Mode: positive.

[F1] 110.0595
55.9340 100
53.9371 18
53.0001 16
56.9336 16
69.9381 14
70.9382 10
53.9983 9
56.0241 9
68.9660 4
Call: Tentative composition C6H8NO+. Much of the strong signal is not assigned to this ion. Observed at 29 s.

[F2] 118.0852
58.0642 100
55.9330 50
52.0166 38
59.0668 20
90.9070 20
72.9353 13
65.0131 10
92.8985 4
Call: Tentative composition C5H12NO2+. Confidence 0.89. Observed at 29 s.
Annotated peaks: m/z 58.0642 C3H8N+ loss of C2H4O2 | m/z 52.0166 C3H2N+ loss of C2H10O2

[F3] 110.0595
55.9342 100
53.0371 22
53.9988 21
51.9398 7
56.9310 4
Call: Ion C6H8NO+, likely [M+H]+ of C6H7NO; structure open. Much of the strong signal is not assigned to this ion. Observed at 29 s.

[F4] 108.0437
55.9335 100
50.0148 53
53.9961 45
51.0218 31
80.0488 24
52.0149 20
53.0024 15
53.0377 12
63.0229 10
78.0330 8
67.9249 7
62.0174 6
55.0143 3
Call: Ion C6H6NO+, likely [M+H]+ of C6H5NO; structure open. Confidence 0.90. Observed at 30 s.
Annotated peaks: m/z 80.0488 C5H6N+ loss of CO | m/z 78.0330 C5H4N+ loss of CH2O | m/z 63.0229 C5H3+ loss of CH3NO | m/z 53.9961 C2NO+ loss of C4H6 | m/z 53.0377 C4H5+ loss of C2HNO | m/z 53.0024 C3HO+ loss of C3H5N | m/z 51.0218 C4H3+ loss of C2H3NO

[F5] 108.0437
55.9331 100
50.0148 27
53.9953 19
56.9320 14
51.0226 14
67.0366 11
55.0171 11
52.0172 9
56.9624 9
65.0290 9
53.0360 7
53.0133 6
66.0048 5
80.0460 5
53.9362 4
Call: Composition C6H6NO+; not identified further. A better scan would help confirm this. Much of the strong signal is not assigned to this ion. Observed at 31 s.

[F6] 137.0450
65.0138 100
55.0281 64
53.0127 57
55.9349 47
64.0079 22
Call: Ion C5H5N4O+, likely [M+H]+ of C5H4N4O; structure open. A better scan would help confirm this. Confidence 0.92. Observed at 32 s.
Annotated peaks: m/z 65.0138 C3HN2+ loss of C2H4N2O | m/z 55.0281 C2H3N2+ loss of C3H2N2O | m/z 53.0127 C2HN2+ loss of C3H4N2O
Chance of each structure for C5H4N4O [M+H]+: Allopurinol, Oc1ncnc2n[nH]cc12 (27%) | Hypoxanthine, Oc1ncnc2nc[nH]c12 (15%) | 8H-purin-2-ol, Oc1ncc2c(n1)=NCN=2 (14%) | (5-formyl-2H-imidazol-4-yl)cyanamide, N#CNC1=NCN=C1C=O (13%) | not listed (31%)

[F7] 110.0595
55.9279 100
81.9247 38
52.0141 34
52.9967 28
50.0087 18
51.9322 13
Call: Tentative composition C6H8NO+. Much of the strong signal is not assigned to this ion. Observed at 33 s.

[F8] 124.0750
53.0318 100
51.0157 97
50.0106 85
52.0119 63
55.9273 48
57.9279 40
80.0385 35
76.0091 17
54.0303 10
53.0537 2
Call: Composition C7H10NO+; not identified further. Much of the strong signal is not assigned to this ion. Observed at 33 s.

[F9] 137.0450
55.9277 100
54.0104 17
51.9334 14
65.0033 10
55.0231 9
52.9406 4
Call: Tentative composition C5H5N4O+. Much of the strong signal is not assigned to this ion. Observed at 34 s.

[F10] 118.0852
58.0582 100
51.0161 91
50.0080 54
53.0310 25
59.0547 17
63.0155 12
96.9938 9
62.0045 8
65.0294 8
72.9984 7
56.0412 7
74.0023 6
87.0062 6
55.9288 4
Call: Composition C5H12NO2+; not identified further. A better scan would help confirm this. Much of the strong signal is not assigned to this ion. Observed at 35 s.

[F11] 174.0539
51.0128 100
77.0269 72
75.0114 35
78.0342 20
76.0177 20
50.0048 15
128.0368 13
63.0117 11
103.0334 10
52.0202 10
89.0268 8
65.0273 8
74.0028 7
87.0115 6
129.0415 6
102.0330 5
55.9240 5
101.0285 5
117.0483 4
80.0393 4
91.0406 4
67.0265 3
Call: Ion C10H8NO2+, likely [M+H]+ of C10H7NO2; structure open. A better scan would help confirm this. Confidence 0.76. Observed at 36 s.
Annotated peaks: m/z 102.0330 C7H4N+ loss of C3H4O2 | m/z 78.0342 C5H4N+ loss of C5H4O2
Chance of each structure for C10H7NO2 [M+H]+: 4-quinolinecarboxylic acid, O=C(O)c1ccnc2ccccc12 (14%) | quinolin-1-ium-1-carboxylic acid, O=C([O-])[n+]1cccc2ccccc21 (7%) | O=c1oc2cccc3c2n1CC=C3 (5%) | not listed (74%)

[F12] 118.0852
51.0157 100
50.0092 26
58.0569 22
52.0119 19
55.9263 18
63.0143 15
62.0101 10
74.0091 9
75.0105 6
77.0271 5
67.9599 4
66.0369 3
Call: Composition C5H12NO2+; not identified further. A better scan would help confirm this. Much of the strong signal is not assigned to this ion. Observed at 37 s.

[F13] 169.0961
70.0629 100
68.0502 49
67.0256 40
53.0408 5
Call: Ion C8H13N2O2+, likely [M+H]+ of C8H12N2O2; structure open. Much of the strong signal is not assigned to this ion. Observed at 41 s.

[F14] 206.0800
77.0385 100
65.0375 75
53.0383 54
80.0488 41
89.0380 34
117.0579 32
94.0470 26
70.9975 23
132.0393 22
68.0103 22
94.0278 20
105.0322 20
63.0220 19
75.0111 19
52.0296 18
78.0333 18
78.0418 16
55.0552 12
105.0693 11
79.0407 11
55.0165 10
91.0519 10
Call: Tentative composition C11H12NO3+. Confidence 0.59. Observed at 42 s.
Annotated peaks: m/z 105.0693 C8H9+ | m/z 105.0322 C7H5O+ | m/z 94.0278 C5H4NO+ | m/z 89.0380 C7H5+ | m/z 80.0488 C5H6N+ | m/z 78.0333 C5H4N+ | m/z 77.0385 C6H5+ | m/z 65.0375 C5H5+ | m/z 63.0220 C5H3+ | m/z 55.0552 C4H7+ | m/z 55.0165 C3H3O+ | m/z 53.0383 C4H5+

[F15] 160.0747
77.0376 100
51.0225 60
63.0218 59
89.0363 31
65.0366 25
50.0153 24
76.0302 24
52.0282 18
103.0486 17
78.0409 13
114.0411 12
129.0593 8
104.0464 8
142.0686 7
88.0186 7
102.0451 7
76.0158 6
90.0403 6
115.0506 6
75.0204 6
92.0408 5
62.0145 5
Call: Composition C10H10NO+; not identified further. A better scan would help confirm this. Confidence 0.95. Observed at 42 s.
Annotated peaks: m/z 77.0376 C6H5+ loss of C4H5NO | m/z 63.0218 C5H3+ loss of C5H7NO | m/z 51.0225 C4H3+

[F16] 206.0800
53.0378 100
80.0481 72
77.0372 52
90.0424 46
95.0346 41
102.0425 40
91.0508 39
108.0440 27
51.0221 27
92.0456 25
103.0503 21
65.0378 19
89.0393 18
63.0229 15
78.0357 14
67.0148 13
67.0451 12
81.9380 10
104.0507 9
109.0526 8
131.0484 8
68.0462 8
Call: Tentative composition C11H12NO3+. Confidence 0.59. Observed at 43 s.
Annotated peaks: m/z 131.0484 C9H7O+ loss of C2H5NO2 | m/z 108.0440 C6H6NO+ loss of C5H6O2 | m/z 89.0393 C7H5+ | m/z 80.0481 C5H6N+ | m/z 77.0372 C6H5+ | m/z 65.0378 C5H5+ | m/z 63.0229 C5H3+ | m/z 53.0378 C4H5+ | m/z 51.0221 C4H3+

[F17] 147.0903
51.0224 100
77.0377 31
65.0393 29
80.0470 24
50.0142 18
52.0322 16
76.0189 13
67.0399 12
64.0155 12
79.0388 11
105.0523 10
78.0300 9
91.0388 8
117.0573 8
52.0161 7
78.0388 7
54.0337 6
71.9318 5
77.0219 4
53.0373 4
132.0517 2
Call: Ion C9H11N2+, likely [M+H]+ of C9H10N2; structure open. Confidence 0.86. Observed at 45 s.
Annotated peaks: m/z 77.0377 C6H5+ loss of C3H6N2 | m/z 65.0393 C5H5+ loss of C4H6N2 | m/z 54.0337 C3H4N+ loss of C6H7N | m/z 51.0224 C4H3+ loss of C5H8N2
Chance of each structure for C9H10N2 [M+H]+: Dimethylbenzimidazole, Cc1cc2nc[nH]c2cc1C (12%) | not listed (88%)

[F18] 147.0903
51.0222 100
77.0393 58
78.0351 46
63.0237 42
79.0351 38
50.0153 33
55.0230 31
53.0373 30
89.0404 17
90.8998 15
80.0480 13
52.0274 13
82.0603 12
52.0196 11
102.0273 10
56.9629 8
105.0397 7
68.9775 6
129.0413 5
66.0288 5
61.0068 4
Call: Ion C9H11N2+, likely [M+H]+ of C9H10N2; structure open. Confidence 0.78. Observed at 47 s.
Annotated peaks: m/z 80.0480 C5H6N+ loss of C4H5N | m/z 78.0351 C5H4N+ loss of C4H7N | m/z 77.0393 C6H5+ loss of C3H6N2 | m/z 63.0237 C5H3+ loss of C4H8N2 | m/z 53.0373 C4H5+ loss of C5H6N2 | m/z 52.0196 C3H2N+ loss of C6H9N | m/z 51.0222 C4H3+ loss of C5H8N2
Chance of each structure for C9H10N2 [M+H]+: Dimethylbenzimidazole, Cc1cc2nc[nH]c2cc1C (49%) | 1,3-Dimethylpyrrolo[1,2-a]pyrazine, Cc1cn2cccc2c(C)n1 (6%) | 3,4-Dimethylpyrrolo[1,2-a]pyrazine, Cc1ncc2cccn2c1C (5%) | not listed (40%)

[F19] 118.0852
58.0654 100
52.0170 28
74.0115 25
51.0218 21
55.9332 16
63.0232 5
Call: Tentative composition C5H12NO2+. Confidence 0.84. Observed at 47 s.
Annotated peaks: m/z 58.0654 C3H8N+ loss of C2H4O2 | m/z 52.0170 C3H2N+ loss of C2H10O2 | m/z 51.0218 C4H3+ loss of CH9NO2

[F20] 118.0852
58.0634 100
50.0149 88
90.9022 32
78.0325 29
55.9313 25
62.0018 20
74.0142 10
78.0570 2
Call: Tentative composition C5H12NO2+. Confidence 0.81. Observed at 48 s.
Annotated peaks: m/z 58.0634 C3H8N+ loss of C2H4O2

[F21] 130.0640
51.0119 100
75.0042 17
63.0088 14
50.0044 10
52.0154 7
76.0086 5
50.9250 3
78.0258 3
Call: Tentative composition C9H8N+. Possibly formed in the source. Much of the strong signal is not assigned to this ion. Observed at 52 s.

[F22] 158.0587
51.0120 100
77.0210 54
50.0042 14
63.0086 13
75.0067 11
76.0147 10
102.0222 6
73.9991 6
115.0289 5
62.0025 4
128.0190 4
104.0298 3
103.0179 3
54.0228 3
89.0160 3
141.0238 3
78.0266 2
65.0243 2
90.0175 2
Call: Tentative composition C8H9NNaO+. This ion alone may not settle the call. Much of the strong signal is not assigned to this ion. Observed at 52 s.

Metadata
Species: Antarctic bacteria
Acquired on: Agilent QTOF
This injection: treatment: lipopolysaccharide (LPS); medium: IMA
Title: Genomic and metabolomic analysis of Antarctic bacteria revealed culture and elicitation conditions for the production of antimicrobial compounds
